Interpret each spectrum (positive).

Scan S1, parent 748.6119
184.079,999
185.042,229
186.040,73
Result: Ion formula probably C42H85NO7P+. The selected precursor is its M+2 isotope peak. Eluted at 1297 s.

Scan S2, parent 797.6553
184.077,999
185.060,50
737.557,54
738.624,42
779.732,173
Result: Probably SM 41:3;O2, C46H89N2O6P, as [M+H]+. This scan alone may not settle the call. Eluted at 1295 s.
Assigned peaks: 185.060 = C12H9O2+

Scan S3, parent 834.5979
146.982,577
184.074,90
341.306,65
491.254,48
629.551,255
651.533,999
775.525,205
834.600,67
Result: Ion formula probably C46H86NNaO8P+. Likely class: Glycerophospholipids. Eluted at 1297 s.
Assigned peaks: 834.600 = precursor; 775.525 = C43H77NaO8P+ (loss of C3H9N); 491.254 = C25H41NaO6P+; 341.306 = C21H41O3+; 146.982 = C2H5NaO4P+

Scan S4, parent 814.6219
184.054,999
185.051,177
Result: Ion formula probably C46H87NO8P+. The selected precursor is its M+2 isotope peak. Eluted at 1293 s.

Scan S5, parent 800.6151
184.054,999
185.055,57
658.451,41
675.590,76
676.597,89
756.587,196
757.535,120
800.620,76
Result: Ion formula probably C45H87NO8P+. This scan alone may not settle the call. Much of the strong signal is not assigned to this ion. Eluted at 1292 s.

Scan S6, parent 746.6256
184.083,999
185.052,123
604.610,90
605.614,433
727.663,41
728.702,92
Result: Ion formula probably C42H86N2O6P+. The selected precursor is its M+1 isotope peak. Eluted at 1281 s.

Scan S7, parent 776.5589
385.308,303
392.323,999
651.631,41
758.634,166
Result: Ion formula probably C45H79NO7P+. This scan alone may not settle the call. Eluted at 1294 s.

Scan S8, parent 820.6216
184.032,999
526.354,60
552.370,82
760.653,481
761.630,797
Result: Ion formula probably C48H87NO7P+. Eluted at 1297 s.

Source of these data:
Source: Homo sapiens
MS platform: LTQ Velos ETD
Sample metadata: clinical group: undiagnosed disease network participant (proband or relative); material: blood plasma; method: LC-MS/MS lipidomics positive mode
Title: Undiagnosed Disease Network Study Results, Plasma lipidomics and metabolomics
